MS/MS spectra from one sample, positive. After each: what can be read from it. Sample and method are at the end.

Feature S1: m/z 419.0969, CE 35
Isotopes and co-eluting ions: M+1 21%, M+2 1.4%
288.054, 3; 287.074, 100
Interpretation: Ion formula C20H19O10+; adduct and structure open. Likely class: Flavonoids. This scan alone may not settle the call. RT 42.0 min.
Assigned peaks: 287.074 C12H15O8+ (C8H4O2 lost)

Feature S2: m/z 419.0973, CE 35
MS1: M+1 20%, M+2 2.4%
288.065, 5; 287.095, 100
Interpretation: Ion formula C20H19O10+; adduct and structure open. This scan alone may not settle the call. Much of the strong signal is not assigned to this ion. RT 42.0 min.

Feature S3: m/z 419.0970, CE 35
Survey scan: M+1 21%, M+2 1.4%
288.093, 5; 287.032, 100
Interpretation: Ion formula C20H19O10+; adduct and structure open. Likely class: Flavonoids. This scan alone may not settle the call. RT 42.0 min.

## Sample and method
Listed for the study as a whole: Lotus japonicus, blank sample
Acquired on: LTQ-FT (Thermo Fisher Scientific)
Sample: ecotype: MG-20; organism: Lotus japonicus; tissue: flower
Title: Lotus japonicus flower metabolite analysis
